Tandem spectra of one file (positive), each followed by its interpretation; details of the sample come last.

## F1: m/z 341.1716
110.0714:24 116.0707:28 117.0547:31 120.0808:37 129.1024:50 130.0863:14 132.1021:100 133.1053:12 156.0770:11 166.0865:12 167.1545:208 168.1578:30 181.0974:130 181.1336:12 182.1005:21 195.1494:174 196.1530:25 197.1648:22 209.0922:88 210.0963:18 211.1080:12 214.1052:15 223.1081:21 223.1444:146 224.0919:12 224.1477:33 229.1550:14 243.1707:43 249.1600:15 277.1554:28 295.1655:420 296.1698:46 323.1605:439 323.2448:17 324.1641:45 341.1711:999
C16H25N2O6+; most likely C16H24N2O6 as [M+H]+. No structure assigned. Estimated probability 0.77. Elutes at 2.3 min.
Peak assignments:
- 341.1711 C16H25N2O6+ precursor
- 323.1605 C16H23N2O5+
- 295.1655 C15H23N2O4+
- 277.1554 C15H21N2O3+
- 243.1707 C12H23N2O3+
- 223.1444 C12H19N2O2+
- 223.1081 C11H15N2O3+
- 209.0922 C10H13N2O3+
- 197.1648 C11H21N2O+
- 195.1494 C11H19N2O+
- 181.0974 C9H13N2O2+
- 167.1545 C10H19N2+
- 132.1021 C6H14NO2+
- 117.0547 C5H9O3+
- 116.0707 C5H10NO2+

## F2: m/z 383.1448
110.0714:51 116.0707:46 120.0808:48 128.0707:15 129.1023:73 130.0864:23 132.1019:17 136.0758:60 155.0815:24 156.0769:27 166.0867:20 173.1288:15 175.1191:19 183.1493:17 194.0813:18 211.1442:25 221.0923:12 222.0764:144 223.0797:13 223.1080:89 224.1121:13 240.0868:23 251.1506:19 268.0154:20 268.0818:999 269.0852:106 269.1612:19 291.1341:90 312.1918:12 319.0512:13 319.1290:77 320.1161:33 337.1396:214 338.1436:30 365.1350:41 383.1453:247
Ion formula probably C17H23N2O8+. This ion alone may not settle the call. Estimated probability 0.66. Elutes at 2.3 min.
Peak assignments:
- 383.1453 C17H23N2O8+ precursor
- 365.1350 C17H21N2O7+
- 337.1396 C16H21N2O6+
- 319.1290 C16H19N2O5+
- 291.1341 C15H19N2O4+
- 268.0818 C12H14NO6+
- 223.1080 C11H15N2O3+
- 222.0764 C11H12NO4+
- 136.0758 C8H10NO+
- 116.0707 C5H10NO2+

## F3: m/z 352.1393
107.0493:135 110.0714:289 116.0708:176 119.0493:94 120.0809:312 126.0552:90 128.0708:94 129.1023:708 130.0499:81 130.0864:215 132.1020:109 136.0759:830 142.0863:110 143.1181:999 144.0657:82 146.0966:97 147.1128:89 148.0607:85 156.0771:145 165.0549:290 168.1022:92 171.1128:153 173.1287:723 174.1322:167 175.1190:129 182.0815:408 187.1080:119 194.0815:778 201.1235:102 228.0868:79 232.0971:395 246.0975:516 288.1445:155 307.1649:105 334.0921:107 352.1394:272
C17H22NO7+; most likely C17H21NO7 as [M+H]+. No structure assigned. Estimated probability 0.81. Elutes at 2.0 min.
Peak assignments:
- 352.1394 C17H22NO7+ precursor
- 246.0975 C10H16NO6+
- 232.0971 C13H14NO3+
- 228.0868 C10H14NO5+
- 194.0815 C10H12NO3+
- 182.0815 C9H12NO3+
- 168.1022 C9H14NO2+
- 165.0549 C9H9O3+
- 148.0607 C5H10NO4+
- 146.0966 C10H12N+
- 144.0657 C6H10NO3+
- 142.0863 C7H12NO2+
- 136.0759 C8H10NO+
- 132.1020 C6H14NO2+
- 130.0864 C6H12NO2+
- 130.0499 C5H8NO3+
- 128.0708 C6H10NO2+
- 126.0552 C6H8NO2+
- 119.0493 C8H7O+
- 116.0708 C5H10NO2+
- 107.0493 C7H7O+

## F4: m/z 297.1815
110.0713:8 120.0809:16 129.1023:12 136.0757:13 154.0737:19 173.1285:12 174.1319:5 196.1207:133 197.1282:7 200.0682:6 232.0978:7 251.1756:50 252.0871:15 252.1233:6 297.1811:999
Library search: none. Formula candidates: C15H25N2O4+ (75% of fragment height). Top candidate: [M+H]+ of C15H24N2O4. Under C15H25N2O4+: fragments: 252.1233 C13H18NO4+, 251.1756 C14H23N2O2+, 197.1282 C10H17N2O2+, 173.1285 C8H17N2O2+, 136.0757 C8H10NO+. Mass differences fit CH2O2 to 251.1756. Elutes at 2.1 min.

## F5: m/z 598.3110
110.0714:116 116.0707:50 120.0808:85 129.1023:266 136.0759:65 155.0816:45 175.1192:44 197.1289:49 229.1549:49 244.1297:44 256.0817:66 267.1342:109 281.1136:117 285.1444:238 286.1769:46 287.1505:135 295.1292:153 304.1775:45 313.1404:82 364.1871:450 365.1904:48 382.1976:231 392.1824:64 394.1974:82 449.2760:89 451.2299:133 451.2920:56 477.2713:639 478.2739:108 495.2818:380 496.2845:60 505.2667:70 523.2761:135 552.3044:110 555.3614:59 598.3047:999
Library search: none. No confident formula. Mass differences fit CH2O2 to 552.3044. Fragments with one fitting formula: 155.0816 C7H11N2O2+, 136.0759 C8H10NO+, 116.0707 C5H10NO2+, 110.0714 C5H8N3+. Commonly read as 110.0714 (histidine immonium), though other structures fit. Elutes at 2.3 min.

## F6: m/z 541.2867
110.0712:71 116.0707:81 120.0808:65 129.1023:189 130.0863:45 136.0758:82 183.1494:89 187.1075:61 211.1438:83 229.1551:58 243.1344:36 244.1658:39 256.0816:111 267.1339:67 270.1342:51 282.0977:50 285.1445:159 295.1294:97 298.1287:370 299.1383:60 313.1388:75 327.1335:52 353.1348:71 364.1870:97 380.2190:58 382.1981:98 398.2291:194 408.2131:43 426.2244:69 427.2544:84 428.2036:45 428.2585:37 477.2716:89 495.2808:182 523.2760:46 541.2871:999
Ion formula probably C25H41N4O9+. Estimated probability 0.53. Elutes at 2.7 min.
Peak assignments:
- 541.2871 C25H41N4O9+ precursor
- 523.2760 C25H39N4O8+
- 495.2808 C24H39N4O7+
- 477.2716 C24H37N4O6+
- 428.2036 C19H30N3O8+
- 427.2544 C20H35N4O6+
- 426.2244 C20H32N3O7+
- 408.2131 C20H30N3O6+
- 398.2291 C19H32N3O6+
- 382.1981 C18H28N3O6+
- 380.2190 C19H30N3O5+
- 364.1870 C18H26N3O5+
- 353.1348 C16H21N2O7+
- 313.1388 C14H21N2O6+
- 298.1287 C14H20NO6+
- 295.1294 C14H19N2O5+
- 285.1445 C13H21N2O5+
- 282.0977 C13H16NO6+
- 270.1342 C13H20NO5+
- 267.1339 C13H19N2O4+
- 256.0816 C11H14NO6+
- 244.1658 C11H22N3O3+
- 243.1344 C11H19N2O4+
- 229.1551 C11H21N2O3+
- 211.1438 C11H19N2O2+
- 187.1075 C8H15N2O3+
- 183.1494 C10H19N2O+
- 136.0758 C8H10NO+
- 130.0863 C6H12NO2+
- 116.0707 C5H10NO2+
- 110.0712 C5H8N3+

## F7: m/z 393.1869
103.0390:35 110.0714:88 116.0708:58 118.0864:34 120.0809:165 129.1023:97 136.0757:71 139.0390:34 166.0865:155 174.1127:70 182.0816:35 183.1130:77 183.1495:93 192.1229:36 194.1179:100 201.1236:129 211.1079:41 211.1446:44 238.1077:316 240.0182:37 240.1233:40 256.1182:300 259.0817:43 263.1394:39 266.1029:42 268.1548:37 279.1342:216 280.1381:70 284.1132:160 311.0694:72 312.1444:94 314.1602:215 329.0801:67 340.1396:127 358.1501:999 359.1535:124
Ion formula probably C16H29N2O9+. This ion alone may not settle the call. Estimated probability 0.87. Elutes at 2.3 min.
Peak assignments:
- 358.1501 C16H24NO8+
- 340.1396 C16H22NO7+
- 314.1602 C15H24NO6+
- 312.1444 C15H22NO6+
- 284.1132 C13H18NO6+
- 279.1342 C14H19N2O4+
- 266.1029 C13H16NO5+
- 259.0817 C11H15O7+
- 256.1182 C12H18NO5+
- 211.1446 C11H19N2O2+
- 211.1079 C10H15N2O3+
- 201.1236 C9H17N2O3+
- 194.1179 C11H16NO2+
- 183.1495 C10H19N2O+
- 183.1130 C9H15N2O2+
- 174.1127 C8H16NO3+
- 166.0865 C9H12NO2+
- 136.0757 C8H10NO+
- 116.0708 C5H10NO2+

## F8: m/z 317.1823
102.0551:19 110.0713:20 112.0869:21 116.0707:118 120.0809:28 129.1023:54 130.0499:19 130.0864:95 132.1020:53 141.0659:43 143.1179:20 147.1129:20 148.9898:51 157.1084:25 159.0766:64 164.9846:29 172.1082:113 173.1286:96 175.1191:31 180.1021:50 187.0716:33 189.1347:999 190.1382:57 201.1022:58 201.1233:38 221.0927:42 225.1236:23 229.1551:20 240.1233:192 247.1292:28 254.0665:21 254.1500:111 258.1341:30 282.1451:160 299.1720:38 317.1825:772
Ion formula probably C13H25N4O5+. Estimated probability 0.55. Elutes at 1.2 min.
Peak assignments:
- 317.1825 C13H25N4O5+ precursor
- 282.1451 C13H20N3O4+
- 254.1500 C12H20N3O3+
- 240.1233 C12H18NO4+
- 221.0927 C11H13N2O3+
- 201.1022 C12H13N2O+
- 189.1347 C7H17N4O2+
- 180.1021 C10H14NO2+
- 173.1286 C8H17N2O2+
- 172.1082 C7H14N3O2+
- 159.0766 C6H11N2O3+
- 141.0659 C6H9N2O2+
- 132.1020 C6H14NO2+
- 130.0864 C6H12NO2+
- 116.0707 C5H10NO2+

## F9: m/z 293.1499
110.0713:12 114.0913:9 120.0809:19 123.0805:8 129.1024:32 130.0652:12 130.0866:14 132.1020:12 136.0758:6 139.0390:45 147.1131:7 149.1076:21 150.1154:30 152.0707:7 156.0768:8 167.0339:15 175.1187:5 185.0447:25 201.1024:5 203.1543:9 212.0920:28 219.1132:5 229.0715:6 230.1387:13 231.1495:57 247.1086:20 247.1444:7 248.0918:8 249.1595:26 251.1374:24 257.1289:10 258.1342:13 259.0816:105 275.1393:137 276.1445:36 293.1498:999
C15H21N2O4+; most likely C15H20N2O4 as [M+H]+. No structure assigned. Estimated probability 0.76. Elutes at 1.3 min.
Peak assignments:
- 293.1498 C15H21N2O4+ precursor
- 275.1393 C15H19N2O3+
- 257.1289 C15H17N2O2+
- 249.1595 C14H21N2O2+
- 248.0918 C13H14NO4+
- 247.1444 C14H19N2O2+
- 247.1086 C13H15N2O3+
- 231.1495 C14H19N2O+
- 212.0920 C10H14NO4+
- 203.1543 C13H19N2+
- 167.0339 C8H7O4+
- 152.0707 C8H10NO2+
- 150.1154 C9H14N2+•
- 149.1076 C9H13N2+
- 147.1131 C6H15N2O2+
- 139.0390 C7H7O3+
- 136.0758 C8H10NO+
- 132.1020 C6H14NO2+
- 130.0866 C6H12NO2+
- 130.0652 C9H8N+
- 123.0805 C8H11O+
- 114.0913 C6H12NO+

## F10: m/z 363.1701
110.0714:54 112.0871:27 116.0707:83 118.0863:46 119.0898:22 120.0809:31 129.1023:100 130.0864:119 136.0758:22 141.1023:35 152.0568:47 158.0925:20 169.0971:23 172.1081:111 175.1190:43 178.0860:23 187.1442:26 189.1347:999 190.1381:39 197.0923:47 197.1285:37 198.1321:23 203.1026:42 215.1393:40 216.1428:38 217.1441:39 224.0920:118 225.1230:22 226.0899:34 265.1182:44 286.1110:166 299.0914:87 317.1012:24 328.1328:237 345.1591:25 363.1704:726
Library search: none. Formula candidates: C14H27N4O5S+ (88% of fragment height). Top candidate: [M+H]+ of C14H26N4O5S. Under C14H27N4O5S+: main product ions: 328.1328 C14H22N3O4S+, 286.1110 C13H20NO4S+, 265.1182 C13H17N2O4+, 224.0920 C11H14NO4+, 203.1026 C8H15N2O4+, 197.0923 C9H13N2O3+, 189.1347 C7H17N4O2+, 175.1190 C6H15N4O2+, 172.1081 C7H14N3O2+, 130.0864 C6H12NO2+, 118.0863 C5H12NO2+, 116.0707 C5H10NO2+, 110.0714 C5H8N3+. Mass differences fit H2O + NH3 to 328.1328. Elutes at 1.7 min.

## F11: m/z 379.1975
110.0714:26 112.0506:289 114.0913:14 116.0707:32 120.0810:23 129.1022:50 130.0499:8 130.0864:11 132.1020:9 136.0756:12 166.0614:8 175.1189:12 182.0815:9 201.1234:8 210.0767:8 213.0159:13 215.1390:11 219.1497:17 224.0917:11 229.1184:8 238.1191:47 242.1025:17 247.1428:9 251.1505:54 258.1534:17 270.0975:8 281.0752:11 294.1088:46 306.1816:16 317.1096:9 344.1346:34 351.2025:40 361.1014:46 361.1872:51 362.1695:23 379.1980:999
Ion formula probably C18H27N4O5+. Estimated probability 0.69. Elutes at 1.4 min.
Peak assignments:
- 379.1980 C18H27N4O5+ precursor
- 361.1872 C18H25N4O4+
- 351.2025 C17H27N4O4+
- 306.1816 C16H24N3O3+
- 294.1088 C13H16N3O5+
- 251.1505 C12H19N4O2+
- 242.1025 C11H16NO5+
- 238.1191 C11H16N3O3+
- 219.1497 C13H19N2O+
- 175.1189 C6H15N4O2+
- 136.0756 C8H10NO+
- 116.0707 C5H10NO2+
- 114.0913 C6H12NO+
- 112.0506 C4H6N3O+
- 110.0714 C5H8N3+

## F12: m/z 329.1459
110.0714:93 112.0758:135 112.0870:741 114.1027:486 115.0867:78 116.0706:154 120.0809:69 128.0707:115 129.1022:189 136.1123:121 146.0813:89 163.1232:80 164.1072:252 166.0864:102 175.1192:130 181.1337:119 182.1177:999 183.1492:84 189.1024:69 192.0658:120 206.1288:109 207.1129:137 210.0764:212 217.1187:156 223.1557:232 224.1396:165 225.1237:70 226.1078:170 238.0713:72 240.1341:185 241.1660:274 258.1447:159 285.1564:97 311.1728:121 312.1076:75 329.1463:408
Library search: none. Formula candidates: C13H21N4O6+ (96% of fragment height). Fragments with one fitting formula: 164.1072 C10H14NO+, 163.1232 C10H15N2+, 146.0813 C6H12NO3+, 136.1123 C9H14N+, 128.0707 C6H10NO2+, 116.0706 C5H10NO2+, 115.0867 C5H11N2O+, 114.1027 C5H12N3+, 112.0870 C5H10N3+, 112.0758 C6H10NO+, 110.0714 C5H8N3+. Elutes at 1.1 min.

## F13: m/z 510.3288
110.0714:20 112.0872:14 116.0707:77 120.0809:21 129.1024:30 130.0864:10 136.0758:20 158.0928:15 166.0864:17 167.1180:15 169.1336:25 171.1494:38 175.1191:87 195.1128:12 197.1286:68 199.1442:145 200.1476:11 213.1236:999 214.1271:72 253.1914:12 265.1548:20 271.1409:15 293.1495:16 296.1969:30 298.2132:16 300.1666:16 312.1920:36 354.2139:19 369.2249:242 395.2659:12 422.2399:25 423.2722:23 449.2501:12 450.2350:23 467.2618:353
Tentatively CC(C)C(N)C(=O)NC(C(=O)NC(C(=O)N1CCCC1C(=O)N1CCCC1C(=O)O)C(C)C)C(C)C or a related isomer (C25H43N5O6, [M+H]+). Class: Polypeptides. Estimated probability 0.51. Elutes at 2.7 min.
Peak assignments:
- 369.2249 C18H31N3O5+•
- 213.1236 C10H17N2O3+
- 199.1442 C10H19N2O2+
- 197.1286 C10H17N2O2+
- 175.1191 C6H15N4O2+
- 116.0707 C5H10NO2+
Ranked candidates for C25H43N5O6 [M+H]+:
- 0.27 CC(C)C(N)C(=O)NC(C(=O)NC(C(=O)N1CCCC1C(=O)N1CCCC1C(=O)O)C(C)C)C(C)C
- 0.73 not listed

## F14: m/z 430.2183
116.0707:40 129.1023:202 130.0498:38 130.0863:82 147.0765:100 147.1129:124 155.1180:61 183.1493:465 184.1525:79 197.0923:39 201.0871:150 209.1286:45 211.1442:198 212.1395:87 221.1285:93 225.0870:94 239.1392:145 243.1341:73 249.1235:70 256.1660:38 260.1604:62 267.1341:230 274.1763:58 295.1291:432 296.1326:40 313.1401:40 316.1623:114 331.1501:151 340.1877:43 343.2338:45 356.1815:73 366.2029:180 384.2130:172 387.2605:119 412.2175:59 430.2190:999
Ion formula probably C19H32N3O8+. Estimated probability 0.57. Elutes at 1.1 min.
Peak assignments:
- 430.2190 C19H32N3O8+ precursor
- 384.2130 C18H30N3O6+
- 366.2029 C18H28N3O5+
- 356.1815 C16H26N3O6+
- 340.1877 C16H26N3O5+
- 331.1501 C14H23N2O7+
- 316.1623 C14H24N2O6+•
- 313.1401 C14H21N2O6+
- 295.1291 C14H19N2O5+
- 274.1763 C12H24N3O4+
- 267.1341 C13H19N2O4+
- 260.1604 C11H22N3O4+
- 256.1660 C12H22N3O3+
- 249.1235 C13H17N2O3+
- 243.1341 C11H19N2O4+
- 239.1392 C12H19N2O3+
- 225.0870 C10H13N2O4+
- 221.1285 C12H17N2O2+
- 212.1395 C10H18N3O2+
- 211.1442 C11H19N2O2+
- 209.1286 C11H17N2O2+
- 201.0871 C8H13N2O4+
- 197.0923 C9H13N2O3+
- 183.1493 C10H19N2O+
- 155.1180 C8H15N2O+
- 147.1129 C6H15N2O2+
- 147.0765 C5H11N2O3+
- 130.0863 C6H12NO2+
- 130.0498 C5H8NO3+
- 116.0707 C5H10NO2+

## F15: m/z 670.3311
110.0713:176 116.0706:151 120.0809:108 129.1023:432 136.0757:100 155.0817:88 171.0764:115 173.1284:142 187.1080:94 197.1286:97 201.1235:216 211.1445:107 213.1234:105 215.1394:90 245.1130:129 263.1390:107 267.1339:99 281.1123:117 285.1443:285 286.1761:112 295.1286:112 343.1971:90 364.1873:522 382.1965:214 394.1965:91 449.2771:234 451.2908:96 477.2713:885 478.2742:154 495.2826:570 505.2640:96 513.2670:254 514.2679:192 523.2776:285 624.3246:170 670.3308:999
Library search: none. No confident formula. Mass differences fit CH2O2 to 624.3246. Fragments with one fitting formula: 173.1284 C8H17N2O2+, 171.0764 C7H11N2O3+, 155.0817 C7H11N2O2+, 136.0757 C8H10NO+, 116.0706 C5H10NO2+, 110.0713 C5H8N3+. Commonly read as 110.0713 (histidine immonium), though other structures fit. Elutes at 2.3 min.

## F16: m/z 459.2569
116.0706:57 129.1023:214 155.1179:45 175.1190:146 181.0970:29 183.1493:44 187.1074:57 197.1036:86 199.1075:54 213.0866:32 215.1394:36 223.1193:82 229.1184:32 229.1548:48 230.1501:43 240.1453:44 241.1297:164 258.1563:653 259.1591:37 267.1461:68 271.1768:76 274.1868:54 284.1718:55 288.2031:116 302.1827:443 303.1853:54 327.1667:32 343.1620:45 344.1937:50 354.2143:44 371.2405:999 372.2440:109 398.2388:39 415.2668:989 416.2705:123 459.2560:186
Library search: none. No confident formula. Mass differences fit CO2 to 415.2668. Fragments with one fitting formula: 116.0706 C5H10NO2+. Elutes at 1.3 min.

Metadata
Source: Paenibacillus sp. OK003
Mass spectrometer: Q Exactive
Sample metadata: extract: methanol-water (1:1); material: culture supernatant; method: C18 reverse phase, positive mode, Q Exactive; medium: R2A; strain: Paenibacillus sp. OK003
Project: Populus trees 153 microbial isolates
Accession: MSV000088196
